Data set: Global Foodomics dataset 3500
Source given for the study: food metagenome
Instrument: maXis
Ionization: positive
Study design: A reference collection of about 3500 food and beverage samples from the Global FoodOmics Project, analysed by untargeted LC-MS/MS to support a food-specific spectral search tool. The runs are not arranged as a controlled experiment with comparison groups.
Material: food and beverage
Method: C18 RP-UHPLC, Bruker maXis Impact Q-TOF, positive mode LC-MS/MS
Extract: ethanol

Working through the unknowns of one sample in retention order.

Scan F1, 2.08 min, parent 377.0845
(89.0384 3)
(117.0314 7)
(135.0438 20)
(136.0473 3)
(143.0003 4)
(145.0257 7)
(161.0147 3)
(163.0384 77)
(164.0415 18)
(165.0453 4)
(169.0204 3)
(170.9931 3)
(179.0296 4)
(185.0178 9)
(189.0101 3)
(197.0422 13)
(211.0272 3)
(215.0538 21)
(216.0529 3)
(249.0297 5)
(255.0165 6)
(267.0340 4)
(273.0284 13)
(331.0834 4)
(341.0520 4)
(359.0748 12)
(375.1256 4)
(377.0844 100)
Tentatively Chlorogenic Acid, O=C(C=Cc1ccc(O)c(O)c1)OC1CC(O)(C(=O)O)CC(O)C1O (C16H18O9, [M+Na]+). Estimated probability 0.55.
Fragment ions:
- 89.0384 C7H5+
- 117.0314 C6H6NaO+
- 135.0438 C8H7O2+
- 145.0257 C7H6NaO2+
- 163.0384 C9H7O3+
- 197.0422 C7H10NaO5+ loss of C9H8O4
- 215.0538 C9H11O6+ loss of C7H7NaO3
- 377.0844 C16H18NaO9+ (precursor)
Chance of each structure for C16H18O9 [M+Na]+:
- Chlorogenic Acid, O=C(C=Cc1ccc(O)c(O)c1)OC1CC(O)(C(=O)O)CC(O)C1O, p=0.55
- Cryptochlorogenic acid, O=C(C=Cc1ccc(O)c(O)c1)OC1C(O)CC(O)(C(=O)O)CC1O, p=0.13
- 1-Caffeoylquinic acid, O=C(C=Cc1ccc(O)c(O)c1)OC1(C(=O)O)CC(O)C(O)C(O)C1, p=0.05
- none of these, p=0.27

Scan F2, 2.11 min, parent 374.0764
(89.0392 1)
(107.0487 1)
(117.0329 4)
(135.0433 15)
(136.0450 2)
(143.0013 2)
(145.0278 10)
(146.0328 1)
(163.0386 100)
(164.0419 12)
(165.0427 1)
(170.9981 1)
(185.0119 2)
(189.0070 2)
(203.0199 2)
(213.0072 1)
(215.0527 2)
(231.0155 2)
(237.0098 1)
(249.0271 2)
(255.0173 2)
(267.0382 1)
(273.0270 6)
No formula scored well. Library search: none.

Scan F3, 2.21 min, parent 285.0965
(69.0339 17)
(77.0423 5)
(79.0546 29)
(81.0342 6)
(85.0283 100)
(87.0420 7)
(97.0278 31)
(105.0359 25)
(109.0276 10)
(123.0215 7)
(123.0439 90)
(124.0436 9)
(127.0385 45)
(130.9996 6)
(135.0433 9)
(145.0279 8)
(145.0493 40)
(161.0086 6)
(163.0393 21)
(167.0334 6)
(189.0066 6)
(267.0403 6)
Likely Benzoyl-beta-D-glucoside, O=C(OC1OC(CO)C(O)C(O)C1O)c1ccccc1 or a close isomer (C13H16O7, [M+H]+). Likely class: Organooxygen compounds. Estimated probability 0.74.
Fragment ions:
- 69.0339 C4H5O+
- 79.0546 C6H7+
- 81.0342 C5H5O+
- 85.0283 C4H5O2+
- 97.0278 C5H5O2+ loss of C8H12O5
- 109.0276 C6H5O2+ loss of C7H12O5
- 123.0439 C7H7O2+ loss of C6H10O5
- 127.0385 C6H7O3+ loss of C7H10O4
- 135.0433 C8H7O2+ loss of C5H10O5
- 145.0279 C9H5O2+ loss of C4H12O5
- 145.0493 C6H9O4+ loss of C7H8O3
- 161.0086 C5H5O6+ loss of C8H12O
- 163.0393 C9H7O3+ loss of C4H10O4
- 167.0334 C8H7O4+ loss of C5H10O3
Chance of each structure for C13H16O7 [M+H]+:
- Benzoyl-beta-D-glucoside, O=C(OC1OC(CO)C(O)C(O)C1O)c1ccccc1, p=0.74
- none of these, p=0.26

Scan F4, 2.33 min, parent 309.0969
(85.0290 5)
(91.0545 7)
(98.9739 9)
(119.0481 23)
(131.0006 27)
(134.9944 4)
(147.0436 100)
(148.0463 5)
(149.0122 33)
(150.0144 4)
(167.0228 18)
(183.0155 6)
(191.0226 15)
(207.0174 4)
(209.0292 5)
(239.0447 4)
Tentative composition C15H17O7+. Estimated probability 0.78.
Fragment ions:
- 85.0290 C4H5O2+
- 91.0545 C7H7+
- 119.0481 C8H7O+ loss of C7H10O6
- 147.0436 C9H7O2+ loss of C6H10O5

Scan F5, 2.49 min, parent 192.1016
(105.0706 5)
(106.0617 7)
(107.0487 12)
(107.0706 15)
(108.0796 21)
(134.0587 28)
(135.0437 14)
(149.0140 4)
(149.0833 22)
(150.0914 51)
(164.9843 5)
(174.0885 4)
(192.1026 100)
Tentative composition C11H14NO2+. This spectrum alone may not be enough to confirm it. Estimated probability 0.84.
Fragment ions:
- 107.0487 C7H7O+ loss of C4H7NO
- 108.0796 C7H10N+ loss of C4H4O2
- 134.0587 C8H8NO+ loss of C3H6O
- 135.0437 C8H7O2+ loss of C3H7N
- 149.0833 C9H11NO+•
- 150.0914 C9H12NO+ loss of C2H2O
- 192.1026 C11H14NO2+ (precursor)

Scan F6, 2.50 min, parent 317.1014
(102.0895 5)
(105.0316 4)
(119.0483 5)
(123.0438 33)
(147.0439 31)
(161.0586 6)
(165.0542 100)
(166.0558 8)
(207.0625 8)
C17H17O6+; most likely C17H16O6 as [M+H]+. No structure assigned. Estimated probability 0.85.
Fragment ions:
- 119.0483 C8H7O+ loss of C9H10O5
- 123.0438 C7H7O2+ loss of C10H10O4
- 147.0439 C9H7O2+ loss of C8H10O4
- 161.0586 C10H9O2+ loss of C7H8O4
- 165.0542 C9H9O3+ loss of C8H8O3

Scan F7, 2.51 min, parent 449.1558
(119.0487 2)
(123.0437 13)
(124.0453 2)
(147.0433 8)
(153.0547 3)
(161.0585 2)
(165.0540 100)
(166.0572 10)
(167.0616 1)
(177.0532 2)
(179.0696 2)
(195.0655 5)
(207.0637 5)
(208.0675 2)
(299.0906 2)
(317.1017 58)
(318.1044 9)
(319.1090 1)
Fragments with one fitting formula: 123.0437 C7H7O2+. Formula candidates: C21H25N2O9+ (score 0.42, explains 93%). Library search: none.

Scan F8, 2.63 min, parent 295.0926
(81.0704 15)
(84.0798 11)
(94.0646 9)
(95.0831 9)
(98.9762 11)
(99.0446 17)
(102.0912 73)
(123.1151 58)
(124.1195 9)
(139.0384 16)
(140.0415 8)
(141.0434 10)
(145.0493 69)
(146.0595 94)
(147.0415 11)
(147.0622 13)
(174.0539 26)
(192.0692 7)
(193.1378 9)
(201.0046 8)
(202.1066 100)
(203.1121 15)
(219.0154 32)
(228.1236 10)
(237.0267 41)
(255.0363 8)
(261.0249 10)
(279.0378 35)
Fragments with one fitting formula: 139.0384 C7H7O3+, 94.0646 C6H8N+, 84.0798 C5H10N+, 81.0704 C6H9+. No formula scored well. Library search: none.

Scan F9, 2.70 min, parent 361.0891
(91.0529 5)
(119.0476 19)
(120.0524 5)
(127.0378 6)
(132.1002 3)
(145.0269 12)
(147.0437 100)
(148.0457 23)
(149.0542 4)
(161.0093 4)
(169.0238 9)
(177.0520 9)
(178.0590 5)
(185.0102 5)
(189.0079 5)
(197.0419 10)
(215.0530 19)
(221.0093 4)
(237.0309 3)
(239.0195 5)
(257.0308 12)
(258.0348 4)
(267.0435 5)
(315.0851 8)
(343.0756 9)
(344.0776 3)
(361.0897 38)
Tentatively O=C(C=Cc1ccc(O)cc1)OC1CC(O)(C(=O)O)CC(O)C1O or a related isomer (C16H18O8, [M+Na]+). Likely class: Organooxygen compounds. This scan alone may not settle the call. Estimated probability 0.70.
Fragment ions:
- 127.0378 C6H7O3+
- 147.0437 C9H7O2+
- 177.0520 C8H10NaO3+ loss of C8H8O5
- 197.0419 C7H10NaO5+ loss of C9H8O3
- 361.0897 C16H18NaO8+ (precursor)
Chance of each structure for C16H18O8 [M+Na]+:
- O=C(C=Cc1ccc(O)cc1)OC1CC(O)(C(=O)O)CC(O)C1O, p=0.36
- 4-P-Coumaroylquinic acid, O=C(C=Cc1ccc(O)cc1)OC1C(O)CC(O)(C(=O)O)CC1O, p=0.10
- O=C(C=Cc1ccc(O)cc1)OC(=O)C1(O)CC(O)C(O)C(O)C1, p=0.03
- none of these, p=0.51

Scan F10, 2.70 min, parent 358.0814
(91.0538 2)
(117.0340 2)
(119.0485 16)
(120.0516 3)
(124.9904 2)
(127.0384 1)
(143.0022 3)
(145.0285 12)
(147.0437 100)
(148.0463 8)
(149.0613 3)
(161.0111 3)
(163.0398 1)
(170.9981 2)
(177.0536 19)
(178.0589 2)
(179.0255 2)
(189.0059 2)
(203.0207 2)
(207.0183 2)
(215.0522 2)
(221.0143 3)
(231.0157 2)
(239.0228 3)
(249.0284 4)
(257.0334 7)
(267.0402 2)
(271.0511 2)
No formula scored well. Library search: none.

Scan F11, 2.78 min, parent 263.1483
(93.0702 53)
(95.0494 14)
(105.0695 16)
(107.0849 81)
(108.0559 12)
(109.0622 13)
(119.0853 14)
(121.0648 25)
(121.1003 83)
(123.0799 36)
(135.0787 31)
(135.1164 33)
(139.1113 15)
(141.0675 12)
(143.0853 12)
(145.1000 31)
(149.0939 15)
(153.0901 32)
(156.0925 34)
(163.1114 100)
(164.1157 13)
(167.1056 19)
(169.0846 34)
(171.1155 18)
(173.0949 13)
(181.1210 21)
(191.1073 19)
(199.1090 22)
Formula candidates: C12H23O6+ (score 0.63, explains 75%). The first would be C12H22O6 as [M+H]+. Assuming C12H23O6+: peaks explained: 181.1210 C11H17O2+, 173.0949 C12H13O+, 169.0846 C9H13O3+, 167.1056 C10H15O2+, 163.1114 C11H15O+, 153.0901 C9H13O2+, 145.1000 C11H13+, 143.0853 C11H11+, 139.1113 C9H15O+, 135.1164 C10H15+, 123.0799 C8H11O+, 121.1003 C9H13+, 121.0648 C8H9O+, 119.0853 C9H11+, 107.0849 C8H11+, 105.0695 C8H9+, 95.0494 C6H7O+, 93.0702 C7H9+. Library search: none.

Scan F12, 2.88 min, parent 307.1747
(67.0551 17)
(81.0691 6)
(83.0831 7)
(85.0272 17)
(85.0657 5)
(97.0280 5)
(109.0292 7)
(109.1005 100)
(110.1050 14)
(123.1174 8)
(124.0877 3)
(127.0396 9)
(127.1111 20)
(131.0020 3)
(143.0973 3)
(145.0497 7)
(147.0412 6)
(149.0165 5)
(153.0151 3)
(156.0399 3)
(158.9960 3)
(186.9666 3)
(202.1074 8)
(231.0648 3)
Ion formula C14H27O7+; adduct and structure open. This scan alone may not settle the call. Estimated probability 0.91.
Fragment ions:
- 81.0691 C6H9+
- 85.0272 C4H5O2+
- 97.0280 C5H5O2+
- 109.1005 C8H13+ loss of C6H14O7
- 123.1174 C9H15+ loss of C5H12O7
- 127.1111 C8H15O+ loss of C6H12O6
- 145.0497 C6H9O4+ loss of C8H18O3

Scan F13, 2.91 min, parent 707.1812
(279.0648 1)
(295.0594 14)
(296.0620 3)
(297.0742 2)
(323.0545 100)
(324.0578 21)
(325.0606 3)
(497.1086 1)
Tentative composition C32H35O18+. Estimated probability 0.80.
Fragment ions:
- 295.0594 C17H11O5+
- 323.0545 C18H11O6+

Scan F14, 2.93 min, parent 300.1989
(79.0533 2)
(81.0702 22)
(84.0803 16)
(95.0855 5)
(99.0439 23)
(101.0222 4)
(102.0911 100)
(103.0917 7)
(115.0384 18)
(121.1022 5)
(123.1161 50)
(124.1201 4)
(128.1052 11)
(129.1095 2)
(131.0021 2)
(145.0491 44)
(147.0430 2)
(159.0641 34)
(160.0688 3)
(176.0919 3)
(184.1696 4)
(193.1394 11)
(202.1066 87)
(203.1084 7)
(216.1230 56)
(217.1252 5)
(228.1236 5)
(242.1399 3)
Reads as magnesium adduct ion (MgC12H31NO4Na+). Estimated probability 0.56.

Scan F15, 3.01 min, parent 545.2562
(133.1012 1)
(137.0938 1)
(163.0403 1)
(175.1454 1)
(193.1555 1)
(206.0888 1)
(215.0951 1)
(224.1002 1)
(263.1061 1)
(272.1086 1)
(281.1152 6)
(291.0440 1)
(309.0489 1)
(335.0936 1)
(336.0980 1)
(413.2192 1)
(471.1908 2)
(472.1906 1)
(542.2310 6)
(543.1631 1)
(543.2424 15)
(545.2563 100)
Tentative composition C24H42NaO12+.

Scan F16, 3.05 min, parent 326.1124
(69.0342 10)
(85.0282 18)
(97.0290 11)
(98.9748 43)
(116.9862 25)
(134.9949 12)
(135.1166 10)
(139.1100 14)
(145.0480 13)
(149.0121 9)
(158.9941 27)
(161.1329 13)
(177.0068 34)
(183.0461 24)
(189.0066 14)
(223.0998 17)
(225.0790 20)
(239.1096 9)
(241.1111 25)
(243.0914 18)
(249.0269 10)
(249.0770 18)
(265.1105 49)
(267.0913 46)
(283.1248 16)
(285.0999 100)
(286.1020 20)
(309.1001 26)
Fragments with one fitting formula: 135.1166 C10H15+, 85.0282 C4H5O2+. No formula scored well. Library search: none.

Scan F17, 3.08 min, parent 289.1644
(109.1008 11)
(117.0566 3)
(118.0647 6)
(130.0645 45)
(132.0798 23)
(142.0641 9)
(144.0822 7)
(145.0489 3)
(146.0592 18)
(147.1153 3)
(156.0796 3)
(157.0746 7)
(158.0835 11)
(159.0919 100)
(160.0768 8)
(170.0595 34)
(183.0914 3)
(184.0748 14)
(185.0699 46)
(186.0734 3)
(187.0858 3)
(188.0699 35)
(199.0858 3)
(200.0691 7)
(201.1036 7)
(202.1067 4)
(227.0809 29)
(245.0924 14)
Tentative composition C14H25O6+. Another ion of the same compound would help confirm this. Some main peaks are unassigned, so the spectrum may be mixed.

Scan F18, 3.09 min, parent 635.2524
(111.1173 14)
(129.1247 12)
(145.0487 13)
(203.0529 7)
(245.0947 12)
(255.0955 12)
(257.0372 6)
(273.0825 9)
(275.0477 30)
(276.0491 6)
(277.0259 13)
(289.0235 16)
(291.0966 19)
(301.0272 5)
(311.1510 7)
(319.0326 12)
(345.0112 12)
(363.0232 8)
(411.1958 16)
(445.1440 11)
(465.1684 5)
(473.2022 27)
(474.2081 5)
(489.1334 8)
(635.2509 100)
Ion formula C26H44NaO16+; adduct and structure open. This scan alone may not settle the call.

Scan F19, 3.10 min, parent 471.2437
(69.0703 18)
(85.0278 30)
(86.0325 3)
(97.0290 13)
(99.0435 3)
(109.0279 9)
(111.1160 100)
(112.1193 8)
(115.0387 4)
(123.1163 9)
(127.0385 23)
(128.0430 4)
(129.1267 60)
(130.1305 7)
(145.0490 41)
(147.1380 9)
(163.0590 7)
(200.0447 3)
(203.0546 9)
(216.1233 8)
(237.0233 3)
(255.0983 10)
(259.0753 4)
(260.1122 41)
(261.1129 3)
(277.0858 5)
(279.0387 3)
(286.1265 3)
Tentatively CC(C)CCC(O)CCOC1OC(CO)C(O)C(O)C1OC1OC(CO)C(O)C(O)C1O or a related isomer (C20H38O12, [M+H]+). Likely class: Fatty Acyls. Estimated probability 0.68.
Fragment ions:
- 69.0703 C5H9+
- 85.0278 C4H5O2+
- 97.0290 C5H5O2+
- 109.0279 C6H5O2+
- 111.1160 C8H15+
- 115.0387 C5H7O3+
- 123.1163 C9H15+
- 127.0385 C6H7O3+
- 129.1267 C8H17O+
- 145.0490 C6H9O4+
- 147.1380 C8H19O2+
- 163.0590 C6H11O5+
- 203.0546 C8H11O6+
Chance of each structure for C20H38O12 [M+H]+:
- CC(C)CCC(O)CCOC1OC(CO)C(O)C(O)C1OC1OC(CO)C(O)C(O)C1O, p=0.68
- none of these, p=0.32
